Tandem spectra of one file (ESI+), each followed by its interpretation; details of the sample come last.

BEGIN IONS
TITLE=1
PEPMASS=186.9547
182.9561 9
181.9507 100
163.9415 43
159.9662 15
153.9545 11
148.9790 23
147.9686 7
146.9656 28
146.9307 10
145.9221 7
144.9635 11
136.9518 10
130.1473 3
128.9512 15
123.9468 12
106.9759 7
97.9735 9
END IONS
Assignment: Likely inorganic or metal-containing ion. This scan alone may not settle the call. Observed at 46 s.

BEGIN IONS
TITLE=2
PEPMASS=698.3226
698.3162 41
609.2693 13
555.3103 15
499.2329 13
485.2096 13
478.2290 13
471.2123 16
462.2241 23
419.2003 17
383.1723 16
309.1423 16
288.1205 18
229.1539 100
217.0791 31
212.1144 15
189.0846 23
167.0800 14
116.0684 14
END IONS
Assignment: Low-mass fragments fit 116.0684 C5H10NO2+. Formula: undetermined. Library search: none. Observed at 202 s.

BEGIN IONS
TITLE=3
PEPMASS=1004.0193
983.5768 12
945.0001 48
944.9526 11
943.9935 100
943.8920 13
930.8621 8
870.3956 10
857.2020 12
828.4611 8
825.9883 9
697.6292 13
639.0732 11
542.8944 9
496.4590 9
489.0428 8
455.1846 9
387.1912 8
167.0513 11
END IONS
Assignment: Mass differences fit C3H9N to 944.9526, C2H4O2 to 943.9935. Formula: undetermined. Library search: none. Observed at 251 s.

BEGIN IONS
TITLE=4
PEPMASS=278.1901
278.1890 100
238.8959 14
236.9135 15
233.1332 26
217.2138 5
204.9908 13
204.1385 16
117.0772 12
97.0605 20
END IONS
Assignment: Ion formula C20H24N+; adduct and structure open. This scan alone may not settle the call. Observed at 294 s.

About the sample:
Sample origin: Staphylococcus aureus
Acquired on: maXis
Study design: Staphylococcus aureus isolates were obtained from patients with atopic dermatitis, from lesional and nonlesional skin sites. Extracts were analysed by LC-MS/MS to profile the metabolites of the isolates.
Extract: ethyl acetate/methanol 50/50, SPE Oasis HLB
Material: bacterial isolate extract
Clinical group: atopic dermatitis
Project: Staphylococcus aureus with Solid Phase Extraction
Keywords: metabolomics, LC-MS
